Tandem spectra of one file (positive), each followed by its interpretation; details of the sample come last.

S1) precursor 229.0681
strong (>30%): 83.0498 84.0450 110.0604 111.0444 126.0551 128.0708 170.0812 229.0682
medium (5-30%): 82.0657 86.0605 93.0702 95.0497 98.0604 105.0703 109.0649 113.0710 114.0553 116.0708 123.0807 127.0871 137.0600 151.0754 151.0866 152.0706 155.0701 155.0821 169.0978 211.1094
Best ion formula, uncertain: C8H14NaO6+. Another ion of the same compound would help confirm this. Some main peaks are unassigned, so the spectrum may be mixed. Elutes at 103 s.

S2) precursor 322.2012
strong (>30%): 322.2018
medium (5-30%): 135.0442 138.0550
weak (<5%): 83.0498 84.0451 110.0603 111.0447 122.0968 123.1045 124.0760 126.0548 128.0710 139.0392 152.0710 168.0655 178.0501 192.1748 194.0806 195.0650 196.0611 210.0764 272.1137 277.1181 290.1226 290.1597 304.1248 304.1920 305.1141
Neutral losses: H2O to 304.1920. Best ion formula, uncertain: C18H28NO4+. This scan alone may not settle the call. Estimated probability 0.90. Elutes at 129 s.

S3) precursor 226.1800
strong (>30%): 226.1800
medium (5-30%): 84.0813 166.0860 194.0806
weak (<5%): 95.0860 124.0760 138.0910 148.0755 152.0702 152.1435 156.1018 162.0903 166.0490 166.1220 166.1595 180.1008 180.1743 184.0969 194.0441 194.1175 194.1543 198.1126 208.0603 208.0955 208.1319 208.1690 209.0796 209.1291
Neutral losses: CH4O to 194.1543, C2H4O2 to 166.1595. The ion is C13H24NO2+. This scan alone may not settle the call. Elutes at 228 s.

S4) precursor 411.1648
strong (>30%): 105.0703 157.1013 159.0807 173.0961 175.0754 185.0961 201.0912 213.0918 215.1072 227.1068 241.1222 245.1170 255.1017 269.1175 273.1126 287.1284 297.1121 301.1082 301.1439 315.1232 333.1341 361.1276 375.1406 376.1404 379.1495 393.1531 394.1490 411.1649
Likely formula C20H26O9 ([M+H]+, ion C20H27O9+). Estimated probability 0.89. Elutes at 334 s.

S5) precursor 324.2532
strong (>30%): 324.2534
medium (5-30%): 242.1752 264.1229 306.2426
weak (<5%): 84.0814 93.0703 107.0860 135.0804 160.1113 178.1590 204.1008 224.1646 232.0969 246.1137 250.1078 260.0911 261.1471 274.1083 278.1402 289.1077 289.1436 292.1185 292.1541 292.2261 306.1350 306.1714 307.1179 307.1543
Neutral losses: H2O to 306.2426. The ion is C19H34NO3+. Elutes at 352 s.

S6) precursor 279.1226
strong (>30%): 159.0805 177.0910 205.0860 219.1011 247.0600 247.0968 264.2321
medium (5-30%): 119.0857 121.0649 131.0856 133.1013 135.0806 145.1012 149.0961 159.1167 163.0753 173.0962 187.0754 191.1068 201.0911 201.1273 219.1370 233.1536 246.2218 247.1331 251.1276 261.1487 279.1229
Neutral losses: CO to 251.1276, CH4O to 247.0968, C2H4O2 to 219.1011. The ion is C15H19O5+. Estimated probability 0.99. Elutes at 469 s.

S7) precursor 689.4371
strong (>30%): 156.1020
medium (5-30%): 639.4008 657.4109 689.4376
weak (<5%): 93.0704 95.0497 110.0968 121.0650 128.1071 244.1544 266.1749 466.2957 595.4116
By mass alone: 156.1020 C8H14NO2+. Tentative formulas, best first: C38H61N2O9+, score 0.42. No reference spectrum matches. Elutes at 482 s.

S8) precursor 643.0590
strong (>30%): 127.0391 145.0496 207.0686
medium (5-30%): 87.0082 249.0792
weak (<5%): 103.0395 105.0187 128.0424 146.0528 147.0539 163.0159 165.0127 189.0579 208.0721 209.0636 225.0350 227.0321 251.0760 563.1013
By mass alone: 127.0391 C6H7O3+, 87.0082 C3H3O3+. No formula scored well. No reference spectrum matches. Elutes at 518 s.

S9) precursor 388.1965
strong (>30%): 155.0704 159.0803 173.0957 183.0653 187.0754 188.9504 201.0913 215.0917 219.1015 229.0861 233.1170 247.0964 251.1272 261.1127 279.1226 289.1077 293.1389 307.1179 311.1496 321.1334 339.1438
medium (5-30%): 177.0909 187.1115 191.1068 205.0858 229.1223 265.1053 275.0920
Likely formula C18H26O8 ([M+NH4]+, ion C18H30NO8+). Estimated probability 0.90. Elutes at 519 s.

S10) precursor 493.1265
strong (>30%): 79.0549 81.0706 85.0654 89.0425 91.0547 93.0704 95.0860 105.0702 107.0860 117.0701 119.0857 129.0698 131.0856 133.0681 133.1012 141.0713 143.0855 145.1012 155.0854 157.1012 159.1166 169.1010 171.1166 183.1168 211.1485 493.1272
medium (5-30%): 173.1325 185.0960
By mass alone: 143.0855 C11H11+, 117.0701 C9H9+, 93.0704 C7H9+. No formula scored well. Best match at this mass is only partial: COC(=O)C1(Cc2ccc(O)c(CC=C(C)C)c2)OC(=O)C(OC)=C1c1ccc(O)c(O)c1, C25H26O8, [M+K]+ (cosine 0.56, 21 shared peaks). Elutes at 534 s.

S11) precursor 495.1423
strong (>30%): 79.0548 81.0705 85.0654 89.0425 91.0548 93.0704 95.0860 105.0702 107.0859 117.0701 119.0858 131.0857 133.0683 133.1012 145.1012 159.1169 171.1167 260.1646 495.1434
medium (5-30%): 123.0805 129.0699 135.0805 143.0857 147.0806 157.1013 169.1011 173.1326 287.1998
By mass alone: 119.0858 C9H11+, 93.0704 C7H9+, 91.0548 C7H7+. Often a marker: 91.0548 (benzyl or tropylium); isomers are possible. Tentative formulas, best first: C22H27N2O9S+, score 0.19. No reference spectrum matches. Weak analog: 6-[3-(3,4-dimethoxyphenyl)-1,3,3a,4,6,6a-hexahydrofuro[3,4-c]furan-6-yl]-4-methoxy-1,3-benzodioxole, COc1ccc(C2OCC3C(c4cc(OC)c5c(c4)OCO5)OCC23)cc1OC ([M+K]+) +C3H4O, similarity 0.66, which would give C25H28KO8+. Elutes at 553 s.

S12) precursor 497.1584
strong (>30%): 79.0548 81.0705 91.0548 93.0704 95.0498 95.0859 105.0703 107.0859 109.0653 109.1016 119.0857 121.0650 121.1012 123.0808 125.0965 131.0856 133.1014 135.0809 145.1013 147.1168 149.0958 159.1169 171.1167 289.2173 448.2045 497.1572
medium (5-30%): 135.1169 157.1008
By mass alone: 133.1014 C10H13+, 119.0857 C9H11+, 93.0704 C7H9+. Tentative formulas, best first: C22H29N2O9S+, score 0.46; C30H25O7+, score 0.36. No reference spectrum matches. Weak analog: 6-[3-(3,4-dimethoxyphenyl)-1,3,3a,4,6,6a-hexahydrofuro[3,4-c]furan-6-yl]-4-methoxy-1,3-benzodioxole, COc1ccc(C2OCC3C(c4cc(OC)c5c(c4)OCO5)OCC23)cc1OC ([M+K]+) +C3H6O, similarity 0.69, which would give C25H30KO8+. Elutes at 568 s.

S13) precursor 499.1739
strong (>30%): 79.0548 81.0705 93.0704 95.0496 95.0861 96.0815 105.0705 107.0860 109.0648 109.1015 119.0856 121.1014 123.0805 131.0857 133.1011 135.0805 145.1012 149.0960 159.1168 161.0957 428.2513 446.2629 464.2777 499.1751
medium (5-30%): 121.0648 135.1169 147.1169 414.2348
By mass alone: 109.1015 C8H13+, 107.0860 C8H11+, 95.0861 C7H11+. No formula scored well. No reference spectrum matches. Elutes at 579 s.

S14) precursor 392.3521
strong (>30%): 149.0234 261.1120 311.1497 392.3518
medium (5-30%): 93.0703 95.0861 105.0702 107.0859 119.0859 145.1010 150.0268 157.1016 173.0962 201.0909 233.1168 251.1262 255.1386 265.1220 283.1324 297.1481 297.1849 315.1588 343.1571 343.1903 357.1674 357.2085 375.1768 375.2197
By mass alone: 119.0859 C9H11+, 105.0702 C8H9+, 95.0861 C7H11+. No formula scored well. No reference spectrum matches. Elutes at 582 s.

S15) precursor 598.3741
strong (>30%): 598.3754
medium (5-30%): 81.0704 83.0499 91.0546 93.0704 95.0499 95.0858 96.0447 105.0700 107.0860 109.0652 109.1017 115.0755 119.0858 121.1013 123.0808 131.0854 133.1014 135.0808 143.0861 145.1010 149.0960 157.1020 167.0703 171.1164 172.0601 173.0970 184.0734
By mass alone: 119.0858 C9H11+, 115.0755 C6H11O2+, 93.0704 C7H9+. Tentative formulas, best first: C35H52NO7+, score 0.62. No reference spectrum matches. Elutes at 583 s.

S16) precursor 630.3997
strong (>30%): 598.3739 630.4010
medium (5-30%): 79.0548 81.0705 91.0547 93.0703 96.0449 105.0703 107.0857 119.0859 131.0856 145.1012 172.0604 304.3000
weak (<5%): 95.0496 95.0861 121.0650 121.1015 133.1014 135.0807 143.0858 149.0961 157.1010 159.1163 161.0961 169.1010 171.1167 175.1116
Best ion formula, uncertain: C36H56NO8+. Estimated probability 0.88. Elutes at 586 s.

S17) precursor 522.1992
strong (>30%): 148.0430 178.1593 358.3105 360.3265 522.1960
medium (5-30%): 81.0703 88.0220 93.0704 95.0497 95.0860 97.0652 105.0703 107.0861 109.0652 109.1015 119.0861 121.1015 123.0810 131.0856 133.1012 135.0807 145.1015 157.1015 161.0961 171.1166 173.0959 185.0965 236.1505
By mass alone: 107.0861 C8H11+, 95.0860 C7H11+, 81.0703 C6H9+. No formula scored well. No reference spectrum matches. Elutes at 598 s.

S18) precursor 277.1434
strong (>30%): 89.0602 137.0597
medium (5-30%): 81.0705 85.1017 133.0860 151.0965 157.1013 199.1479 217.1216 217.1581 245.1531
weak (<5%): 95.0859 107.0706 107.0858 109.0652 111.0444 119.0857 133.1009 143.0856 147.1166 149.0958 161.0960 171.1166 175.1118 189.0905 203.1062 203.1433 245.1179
Likely formula C16H20O4 ([M+H]+, ion C16H21O4+). Estimated probability 0.85. Elutes at 599 s.

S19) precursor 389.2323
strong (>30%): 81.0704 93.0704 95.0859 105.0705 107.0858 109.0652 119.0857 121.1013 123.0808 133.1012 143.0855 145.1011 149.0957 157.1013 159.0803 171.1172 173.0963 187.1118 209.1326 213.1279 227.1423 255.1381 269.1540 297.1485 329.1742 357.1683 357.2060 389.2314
The ion is C23H33O5+. Estimated probability 1.00. Elutes at 609 s.

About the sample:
Source given for the study: environmental samples
Instrument: Q Exactive
Setting: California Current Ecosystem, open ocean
Material: seawater dissolved organic matter
Extract: solid-phase extraction, PPL cartridge
Study: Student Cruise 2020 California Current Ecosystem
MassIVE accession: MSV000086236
